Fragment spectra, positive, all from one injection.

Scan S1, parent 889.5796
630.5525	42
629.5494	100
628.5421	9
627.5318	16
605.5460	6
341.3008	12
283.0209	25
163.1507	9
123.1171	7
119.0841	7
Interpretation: Peaks explained: 629.5494 C41H73O4+, 283.0209 C8H12O9P+, 123.1171 C9H15+. A weak lead: PI 38:3, C47H85O13P, [M+H]+. Retention time: 404 s.

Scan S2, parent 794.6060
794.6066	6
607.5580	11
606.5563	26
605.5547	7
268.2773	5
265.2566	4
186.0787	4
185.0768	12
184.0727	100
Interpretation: Likely the lipid PC O-38:5 (C46H84NO7P, [M+H]+). This scan alone may not settle the call. Retention time: 437 s.

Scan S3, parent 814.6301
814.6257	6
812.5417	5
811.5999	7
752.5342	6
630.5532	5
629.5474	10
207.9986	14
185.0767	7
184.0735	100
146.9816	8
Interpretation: Likely formula C46H88NO8P ([M+H]+, ion C46H89NO8P+). Likely class: Glycerophospholipids. Retention time: 470 s.

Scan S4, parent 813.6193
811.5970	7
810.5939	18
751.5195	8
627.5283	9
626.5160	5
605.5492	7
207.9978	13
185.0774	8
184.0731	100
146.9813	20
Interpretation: Lipid PC 38:3 (C46H86NO8P, [M+H]+); chains and positions are not fixed. The selected precursor is its M+1 isotope peak. Retention time: 495 s.

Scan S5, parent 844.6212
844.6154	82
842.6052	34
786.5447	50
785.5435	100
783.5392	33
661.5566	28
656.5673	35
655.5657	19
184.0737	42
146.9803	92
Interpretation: Likely the lipid PC O-40:5 (C48H88NO7P, [M+Na]+). Another ion of the same compound would help confirm this. Retention time: 567 s.

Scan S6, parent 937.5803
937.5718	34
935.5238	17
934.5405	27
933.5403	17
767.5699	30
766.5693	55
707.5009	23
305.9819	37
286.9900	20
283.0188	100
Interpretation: A weak lead: PI 40:4, C49H87O13P, [M+Na]+. Retention time: 587 s.

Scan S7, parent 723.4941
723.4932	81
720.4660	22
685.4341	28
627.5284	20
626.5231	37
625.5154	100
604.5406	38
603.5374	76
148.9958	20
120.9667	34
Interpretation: Ion formula C39H73NaO8P+; adduct and structure open. Another ion of the same compound would help confirm this. Retention time: 663 s.

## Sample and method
Mass spectrometer: maXis
Sample: blank injection
Material: food
Method: C18 RP-UPLC, Bruker maXis Impact QTOF
Extract: ethanol
Dataset: ONR - Human Diet - QTOF
Accession: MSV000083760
